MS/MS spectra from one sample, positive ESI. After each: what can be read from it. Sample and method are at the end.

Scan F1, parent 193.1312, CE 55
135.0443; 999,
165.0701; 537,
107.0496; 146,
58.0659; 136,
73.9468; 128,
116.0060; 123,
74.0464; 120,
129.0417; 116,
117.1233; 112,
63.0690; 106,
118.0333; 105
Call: Best ion formula, uncertain: C9H18N2NaO+. This ion alone may not settle the call. Some main peaks are unassigned, so the spectrum may be mixed. The spectrum may be mixed. RT 0.8 min.

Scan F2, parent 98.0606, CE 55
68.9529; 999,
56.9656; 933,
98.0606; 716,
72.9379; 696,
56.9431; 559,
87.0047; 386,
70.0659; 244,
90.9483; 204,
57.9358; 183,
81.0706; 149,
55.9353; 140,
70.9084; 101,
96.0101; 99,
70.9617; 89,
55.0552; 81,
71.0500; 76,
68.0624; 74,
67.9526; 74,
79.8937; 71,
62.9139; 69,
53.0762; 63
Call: Ion formula C5H8NO+; adduct and structure open. Some main peaks are unassigned, so the spectrum may be mixed. The spectrum may be mixed. RT 0.7 min.

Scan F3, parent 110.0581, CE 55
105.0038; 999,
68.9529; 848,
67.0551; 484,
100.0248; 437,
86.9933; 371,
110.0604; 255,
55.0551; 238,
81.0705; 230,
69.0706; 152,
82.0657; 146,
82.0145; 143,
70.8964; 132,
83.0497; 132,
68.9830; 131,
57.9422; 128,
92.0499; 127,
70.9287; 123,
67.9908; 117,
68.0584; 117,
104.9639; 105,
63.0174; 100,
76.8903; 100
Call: C6H8NO+; most likely C6H7NO as [M+H]+. No structure assigned. Some main peaks are unassigned, so the spectrum may be mixed. RT 0.8 min.

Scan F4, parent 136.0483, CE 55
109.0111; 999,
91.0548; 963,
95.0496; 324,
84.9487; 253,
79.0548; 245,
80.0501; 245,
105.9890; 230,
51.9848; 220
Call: Ion formula C4H7N3NaO+; adduct and structure open. This ion alone may not settle the call. The spectrum may be mixed. RT 0.8 min.

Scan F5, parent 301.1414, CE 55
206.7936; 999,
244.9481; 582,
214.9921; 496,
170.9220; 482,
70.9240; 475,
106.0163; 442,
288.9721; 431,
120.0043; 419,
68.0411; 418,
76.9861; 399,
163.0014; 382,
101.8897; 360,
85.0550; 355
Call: Ion formula C16H22NaO4+; adduct and structure open. This ion alone may not settle the call. Some main peaks are unassigned, so the spectrum may be mixed. RT 0.8 min.

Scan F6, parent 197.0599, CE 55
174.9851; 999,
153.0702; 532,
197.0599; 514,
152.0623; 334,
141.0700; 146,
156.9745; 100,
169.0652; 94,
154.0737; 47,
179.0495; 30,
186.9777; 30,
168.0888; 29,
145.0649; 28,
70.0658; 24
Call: C13H9O2+; most likely C13H8O2 as [M+H]+. No structure assigned. RT 0.7 min.

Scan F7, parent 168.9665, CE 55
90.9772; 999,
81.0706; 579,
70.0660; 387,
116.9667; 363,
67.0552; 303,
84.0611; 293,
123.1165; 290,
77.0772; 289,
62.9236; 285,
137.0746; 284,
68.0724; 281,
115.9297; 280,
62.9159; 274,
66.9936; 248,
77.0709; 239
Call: No formula scored well. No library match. RT 0.8 min.

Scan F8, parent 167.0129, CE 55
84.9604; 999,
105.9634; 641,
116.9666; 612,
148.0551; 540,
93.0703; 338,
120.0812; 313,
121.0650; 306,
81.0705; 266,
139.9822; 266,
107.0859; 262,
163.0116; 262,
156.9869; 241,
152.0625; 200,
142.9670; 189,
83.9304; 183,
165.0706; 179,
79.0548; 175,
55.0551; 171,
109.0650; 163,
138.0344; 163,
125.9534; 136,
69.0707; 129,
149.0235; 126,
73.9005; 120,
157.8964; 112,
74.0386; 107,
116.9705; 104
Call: Likely inorganic or metal-containing ion. RT 0.8 min.

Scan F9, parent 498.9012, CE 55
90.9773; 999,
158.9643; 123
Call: Probably not a sample metabolite as such: salt cluster ion, C7H7O14Na8+. RT 0.8 min.

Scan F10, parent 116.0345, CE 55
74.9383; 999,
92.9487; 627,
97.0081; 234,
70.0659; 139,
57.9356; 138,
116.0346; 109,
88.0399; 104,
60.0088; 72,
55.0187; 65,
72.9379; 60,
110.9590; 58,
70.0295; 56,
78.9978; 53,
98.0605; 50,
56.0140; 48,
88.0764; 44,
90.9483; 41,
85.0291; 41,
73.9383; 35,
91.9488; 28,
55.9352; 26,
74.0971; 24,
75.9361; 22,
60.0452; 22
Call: Best ion formula, uncertain: C4H6NO3+. This spectrum alone may not be enough to confirm it. Some main peaks are unassigned, so the spectrum may be mixed. The spectrum may be mixed. RT 0.7 min.

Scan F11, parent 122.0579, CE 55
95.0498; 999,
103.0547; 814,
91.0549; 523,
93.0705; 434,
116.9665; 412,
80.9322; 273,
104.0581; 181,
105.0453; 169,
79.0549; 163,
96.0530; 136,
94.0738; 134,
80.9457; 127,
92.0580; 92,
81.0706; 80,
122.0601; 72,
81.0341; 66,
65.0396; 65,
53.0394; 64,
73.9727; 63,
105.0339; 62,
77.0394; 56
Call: Best ion formula, uncertain: C7H8NO+. Some main peaks are unassigned, so the spectrum may be mixed. RT 0.8 min.

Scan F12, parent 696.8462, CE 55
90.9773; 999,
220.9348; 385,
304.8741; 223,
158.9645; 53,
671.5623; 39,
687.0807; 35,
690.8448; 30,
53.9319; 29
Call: Likely inorganic or metal-containing ion. RT 0.8 min.

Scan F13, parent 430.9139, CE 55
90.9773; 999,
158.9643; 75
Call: Probably not a sample metabolite as such: salt cluster ion, C6H6O12Na7+. RT 0.8 min.

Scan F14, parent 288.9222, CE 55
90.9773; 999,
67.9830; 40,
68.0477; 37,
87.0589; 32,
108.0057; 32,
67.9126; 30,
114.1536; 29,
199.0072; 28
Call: Likely inorganic or metal-containing ion. RT 0.8 min.

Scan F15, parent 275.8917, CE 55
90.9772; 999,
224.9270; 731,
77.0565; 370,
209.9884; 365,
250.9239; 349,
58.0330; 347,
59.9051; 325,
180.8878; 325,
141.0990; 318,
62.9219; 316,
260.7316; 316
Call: Likely inorganic or metal-containing ion. RT 0.8 min.

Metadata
Sample origin: Bacteroides fragilis
Instrument: Thermo Q-Exactive HF
Preparation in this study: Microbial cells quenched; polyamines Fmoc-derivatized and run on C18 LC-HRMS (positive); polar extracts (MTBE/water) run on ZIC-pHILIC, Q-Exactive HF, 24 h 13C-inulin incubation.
Treatment: 13C-labelled inulin tracer
Time: 24 h
Method: Fmoc-derivatization-LC-HRMS
Strain: ATCC 25285
Material: microbial cells
Data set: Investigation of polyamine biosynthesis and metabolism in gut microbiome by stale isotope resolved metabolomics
